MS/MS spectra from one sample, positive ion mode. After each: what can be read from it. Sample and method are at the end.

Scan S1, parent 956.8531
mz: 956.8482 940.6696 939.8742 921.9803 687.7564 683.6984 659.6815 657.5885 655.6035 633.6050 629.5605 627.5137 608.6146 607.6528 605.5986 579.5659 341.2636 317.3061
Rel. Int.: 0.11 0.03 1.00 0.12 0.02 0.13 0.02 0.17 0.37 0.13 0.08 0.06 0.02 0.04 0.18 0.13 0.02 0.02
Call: Tentative composition C61H114NO6+. It comes off at 70.9 min.

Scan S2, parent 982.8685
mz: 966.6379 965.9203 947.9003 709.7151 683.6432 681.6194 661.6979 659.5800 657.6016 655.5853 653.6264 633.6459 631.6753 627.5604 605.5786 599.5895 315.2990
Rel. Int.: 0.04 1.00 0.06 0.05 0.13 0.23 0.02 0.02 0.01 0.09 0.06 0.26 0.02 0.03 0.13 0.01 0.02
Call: Tentative composition C63H116NO6+. This scan alone may not settle the call. Much of the strong signal is not assigned to this ion. It comes off at 70.9 min.

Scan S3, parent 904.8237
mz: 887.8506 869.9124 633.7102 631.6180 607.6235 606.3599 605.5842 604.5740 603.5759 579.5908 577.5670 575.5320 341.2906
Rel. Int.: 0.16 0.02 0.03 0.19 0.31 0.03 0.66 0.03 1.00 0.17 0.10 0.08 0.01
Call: Tentative composition C57H110NO6+. This scan alone may not settle the call. It comes off at 71.0 min.

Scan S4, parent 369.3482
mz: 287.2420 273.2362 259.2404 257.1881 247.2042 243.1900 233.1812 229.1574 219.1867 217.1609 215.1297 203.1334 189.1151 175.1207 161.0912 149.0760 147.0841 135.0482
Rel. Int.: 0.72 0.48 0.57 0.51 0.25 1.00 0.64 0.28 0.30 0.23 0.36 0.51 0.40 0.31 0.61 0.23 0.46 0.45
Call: Ion formula C27H45+; adduct and structure open. This scan alone may not settle the call. Much of the strong signal is not assigned to this ion. It comes off at 71.1 min.

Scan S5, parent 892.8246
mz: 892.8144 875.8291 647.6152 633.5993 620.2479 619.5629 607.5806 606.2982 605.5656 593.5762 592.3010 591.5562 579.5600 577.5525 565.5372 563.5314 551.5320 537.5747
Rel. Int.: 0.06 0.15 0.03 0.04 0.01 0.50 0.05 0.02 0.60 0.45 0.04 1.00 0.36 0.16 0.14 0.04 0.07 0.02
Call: Tentative composition C56H110NO6+. (p = 0.64). It comes off at 71.1 min.
Fragment ions: m/z 577.5525 C38H73O3+; m/z 619.5629 C40H75O4+

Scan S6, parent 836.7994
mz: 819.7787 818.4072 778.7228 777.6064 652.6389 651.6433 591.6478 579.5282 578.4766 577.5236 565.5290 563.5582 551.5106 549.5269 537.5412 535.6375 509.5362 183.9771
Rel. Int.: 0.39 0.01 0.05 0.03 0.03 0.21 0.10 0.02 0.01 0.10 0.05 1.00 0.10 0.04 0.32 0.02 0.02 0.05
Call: Tentative composition C53H106NO5+. It comes off at 71.1 min.

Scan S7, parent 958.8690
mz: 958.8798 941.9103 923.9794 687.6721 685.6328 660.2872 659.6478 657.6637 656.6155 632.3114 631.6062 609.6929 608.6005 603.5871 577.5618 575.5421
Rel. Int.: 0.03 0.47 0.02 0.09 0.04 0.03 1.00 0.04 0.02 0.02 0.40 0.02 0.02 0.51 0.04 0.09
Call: Ion formula C61H116NO6+; adduct and structure open. This scan alone may not settle the call. It comes off at 71.1 min.

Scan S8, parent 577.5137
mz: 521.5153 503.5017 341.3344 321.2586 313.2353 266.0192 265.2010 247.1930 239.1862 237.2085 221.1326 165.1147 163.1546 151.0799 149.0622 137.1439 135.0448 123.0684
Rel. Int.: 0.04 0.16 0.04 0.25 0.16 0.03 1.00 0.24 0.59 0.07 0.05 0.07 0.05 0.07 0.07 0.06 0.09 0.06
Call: Ion formula C37H69O4+; adduct and structure open. This scan alone may not settle the call. It comes off at 71.2 min.

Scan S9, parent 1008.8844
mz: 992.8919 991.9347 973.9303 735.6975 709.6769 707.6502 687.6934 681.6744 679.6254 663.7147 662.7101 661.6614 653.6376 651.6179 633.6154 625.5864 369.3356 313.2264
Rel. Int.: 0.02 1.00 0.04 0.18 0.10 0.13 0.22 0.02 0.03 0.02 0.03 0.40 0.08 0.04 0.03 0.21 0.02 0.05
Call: Tentative composition C65H118NO6+. (p = 0.71). It comes off at 71.2 min.
Fragment ions: m/z 625.5864 C43H77O2+; m/z 653.6376 C42H85O4+; m/z 661.6614 C48H85+; m/z 687.6934 C47H91O2+; m/z 707.6502 C45H87O5+; m/z 735.6975 C51H91O2+

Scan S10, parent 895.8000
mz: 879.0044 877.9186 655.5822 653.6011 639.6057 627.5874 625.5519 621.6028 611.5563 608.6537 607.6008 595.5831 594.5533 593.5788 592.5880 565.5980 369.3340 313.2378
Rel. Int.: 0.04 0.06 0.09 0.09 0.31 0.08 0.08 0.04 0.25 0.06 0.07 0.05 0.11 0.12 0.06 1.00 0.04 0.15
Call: Ion formula C59H107O5+; adduct and structure open. This scan alone may not settle the call. Much of the strong signal is not assigned to this ion. It comes off at 71.2 min.

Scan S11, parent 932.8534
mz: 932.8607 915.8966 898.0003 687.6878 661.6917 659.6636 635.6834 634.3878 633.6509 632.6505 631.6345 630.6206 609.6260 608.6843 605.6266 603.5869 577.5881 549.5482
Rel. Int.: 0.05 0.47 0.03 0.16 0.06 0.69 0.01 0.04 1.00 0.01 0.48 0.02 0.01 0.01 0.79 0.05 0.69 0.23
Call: Tentative composition C59H114NO6+. It comes off at 71.2 min.
Fragment ions: m/z 577.5881 C39H77O2+; m/z 631.6345 C43H83O2+; m/z 633.6509 C43H85O2+; m/z 659.6636 C45H87O2+; m/z 932.8607 precursor

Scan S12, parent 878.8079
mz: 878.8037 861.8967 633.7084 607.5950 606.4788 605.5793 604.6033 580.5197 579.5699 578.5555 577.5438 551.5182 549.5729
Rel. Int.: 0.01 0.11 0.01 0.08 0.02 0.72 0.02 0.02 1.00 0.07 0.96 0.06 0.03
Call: Ion formula C55H108NO6+; adduct and structure open. This scan alone may not settle the call. It comes off at 71.3 min.

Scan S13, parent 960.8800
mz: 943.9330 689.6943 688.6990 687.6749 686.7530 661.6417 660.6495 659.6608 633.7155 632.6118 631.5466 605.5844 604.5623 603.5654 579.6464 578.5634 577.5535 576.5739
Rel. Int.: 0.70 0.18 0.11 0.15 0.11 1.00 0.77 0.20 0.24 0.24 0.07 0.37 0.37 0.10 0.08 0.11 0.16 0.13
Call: Ion formula C61H116NO6+; adduct and structure open. The selected precursor is its M+2 isotope peak. It comes off at 71.3 min.

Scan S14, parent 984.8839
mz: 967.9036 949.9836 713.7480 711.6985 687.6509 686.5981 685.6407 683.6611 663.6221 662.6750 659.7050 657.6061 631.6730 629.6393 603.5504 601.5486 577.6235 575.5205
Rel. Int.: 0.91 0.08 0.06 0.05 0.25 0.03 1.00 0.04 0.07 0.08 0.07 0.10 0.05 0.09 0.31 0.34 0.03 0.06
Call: Tentative composition C63H118NO6+. This scan alone may not settle the call. It comes off at 71.3 min.

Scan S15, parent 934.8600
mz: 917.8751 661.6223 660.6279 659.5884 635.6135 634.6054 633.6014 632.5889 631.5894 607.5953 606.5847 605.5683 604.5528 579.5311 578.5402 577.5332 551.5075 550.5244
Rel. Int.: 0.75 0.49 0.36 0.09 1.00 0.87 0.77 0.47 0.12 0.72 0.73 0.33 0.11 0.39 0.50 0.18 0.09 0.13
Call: Tentative composition C59H114NO6+. The selected precursor is its M+2 isotope peak. It comes off at 71.4 min.

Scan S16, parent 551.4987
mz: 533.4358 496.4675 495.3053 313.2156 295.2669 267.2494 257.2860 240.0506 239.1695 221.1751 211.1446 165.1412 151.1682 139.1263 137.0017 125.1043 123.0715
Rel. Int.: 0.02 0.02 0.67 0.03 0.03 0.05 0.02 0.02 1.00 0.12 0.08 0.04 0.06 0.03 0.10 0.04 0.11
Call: Ion formula C35H67O4+; adduct and structure open. This scan alone may not settle the call. It comes off at 71.4 min.

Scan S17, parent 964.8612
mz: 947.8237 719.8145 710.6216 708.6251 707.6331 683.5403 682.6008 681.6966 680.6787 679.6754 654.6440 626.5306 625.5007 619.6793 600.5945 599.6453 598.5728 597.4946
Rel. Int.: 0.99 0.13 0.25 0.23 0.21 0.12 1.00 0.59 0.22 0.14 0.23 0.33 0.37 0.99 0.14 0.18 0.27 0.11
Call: Tentative composition C63H114NO5+. This ion alone may not settle the call. It comes off at 71.4 min.

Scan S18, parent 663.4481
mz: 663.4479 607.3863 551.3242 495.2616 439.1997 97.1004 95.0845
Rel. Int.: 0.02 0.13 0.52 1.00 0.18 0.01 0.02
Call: [M+H]+ of C42H63O4P; probably Tris(2,4-di-tert-butylphenyl)phosphate, CC(C)(C)c1ccc(OP(=O)(Oc2ccc(C(C)(C)C)cc2C(C)(C)C)Oc2ccc(C(C)(C)C)cc2C(C)(C)C)c(C(C)(C)C)c1 or a near isomer. (p = 0.75). It comes off at 71.4 min.
Fragment ions: m/z 439.1997 C26H32O4P+; m/z 495.2616 C30H40O4P+ loss of C12H24; m/z 551.3242 C34H48O4P+ loss of C8H16; m/z 607.3863 C38H56O4P+ loss of C4H8; m/z 663.4479 precursor
Chance of each structure for C42H63O4P [M+H]+: 43% Tris(2,4-di-tert-butylphenyl)phosphate, CC(C)(C)c1ccc(OP(=O)(Oc2ccc(C(C)(C)C)cc2C(C)(C)C)Oc2ccc(C(C)(C)C)cc2C(C)(C)C)c(C(C)(C)C)c1; 4% tris(3,5-ditert-butylphenyl) phosphate, CC(C)(C)c1cc(OP(=O)(Oc2cc(C(C)(C)C)cc(C(C)(C)C)c2)Oc2cc(C(C)(C)C)cc(C(C)(C)C)c2)cc(C(C)(C)C)c1; 53% something else

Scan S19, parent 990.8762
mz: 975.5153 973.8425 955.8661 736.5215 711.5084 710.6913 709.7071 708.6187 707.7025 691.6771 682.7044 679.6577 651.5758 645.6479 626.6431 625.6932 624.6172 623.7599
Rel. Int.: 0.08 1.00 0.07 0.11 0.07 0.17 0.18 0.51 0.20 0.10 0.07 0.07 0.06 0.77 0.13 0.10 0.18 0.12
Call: Tentative composition C65H116NO5+. This ion alone may not settle the call. It comes off at 71.5 min.

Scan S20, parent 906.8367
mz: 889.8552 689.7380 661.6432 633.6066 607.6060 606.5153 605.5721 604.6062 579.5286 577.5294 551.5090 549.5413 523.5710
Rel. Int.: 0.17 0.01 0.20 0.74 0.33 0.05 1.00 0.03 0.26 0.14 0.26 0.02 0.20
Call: Tentative composition C57H112NO6+. This scan alone may not settle the call. It comes off at 71.5 min.

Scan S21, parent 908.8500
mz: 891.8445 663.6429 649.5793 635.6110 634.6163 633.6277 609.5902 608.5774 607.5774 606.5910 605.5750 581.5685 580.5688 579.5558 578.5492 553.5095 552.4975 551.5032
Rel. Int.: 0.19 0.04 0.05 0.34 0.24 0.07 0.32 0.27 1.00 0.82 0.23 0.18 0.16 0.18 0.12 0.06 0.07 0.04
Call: Tentative composition C57H112NO6+. The selected precursor is its M+2 isotope peak. It comes off at 71.7 min.

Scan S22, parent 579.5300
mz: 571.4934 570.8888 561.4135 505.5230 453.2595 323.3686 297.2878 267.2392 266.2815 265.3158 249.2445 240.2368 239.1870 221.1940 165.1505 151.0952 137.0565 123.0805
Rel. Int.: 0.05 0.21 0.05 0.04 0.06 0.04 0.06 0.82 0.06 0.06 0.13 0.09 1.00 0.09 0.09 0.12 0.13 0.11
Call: Ion formula C37H71O4+; adduct and structure open. This scan alone may not settle the call. It comes off at 71.7 min.

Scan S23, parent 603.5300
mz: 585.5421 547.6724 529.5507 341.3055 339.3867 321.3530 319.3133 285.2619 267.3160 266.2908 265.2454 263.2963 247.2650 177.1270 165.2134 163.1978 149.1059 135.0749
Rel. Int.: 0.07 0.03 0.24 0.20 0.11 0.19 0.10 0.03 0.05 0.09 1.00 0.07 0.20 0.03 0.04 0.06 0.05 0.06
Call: Tentative composition C39H71O4+. It comes off at 71.8 min.

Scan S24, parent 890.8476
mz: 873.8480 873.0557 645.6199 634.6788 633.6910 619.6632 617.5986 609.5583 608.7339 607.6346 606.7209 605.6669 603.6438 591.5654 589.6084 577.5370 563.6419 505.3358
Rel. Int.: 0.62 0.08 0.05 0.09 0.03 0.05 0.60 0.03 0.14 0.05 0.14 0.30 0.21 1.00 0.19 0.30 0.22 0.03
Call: Tentative composition C57H112NO5+. (p = 0.74). It comes off at 72.1 min.
Fragment ions: m/z 591.5654 C39H75O3+; m/z 607.6346 C41H83O2+; m/z 634.6788 C43H88NO+

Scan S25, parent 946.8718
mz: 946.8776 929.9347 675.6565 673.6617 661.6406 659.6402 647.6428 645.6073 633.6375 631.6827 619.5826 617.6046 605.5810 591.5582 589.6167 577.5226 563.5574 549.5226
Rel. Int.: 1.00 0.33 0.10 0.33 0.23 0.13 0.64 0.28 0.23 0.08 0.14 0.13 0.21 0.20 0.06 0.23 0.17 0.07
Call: Tentative composition C60H116NO6+. It comes off at 72.1 min.

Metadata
Organism or sample type: Homo sapiens
MS platform: LTQ Orbitrap Velos
Preparation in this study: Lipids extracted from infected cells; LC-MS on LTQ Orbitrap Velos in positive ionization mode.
Treatment: mock infection
Material: cells
Strain: 2B4
Method: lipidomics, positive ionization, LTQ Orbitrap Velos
Time: 24 h post-infection
Dose: MOI 5
Data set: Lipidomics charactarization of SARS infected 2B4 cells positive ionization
Tags: proteomics
MassIVE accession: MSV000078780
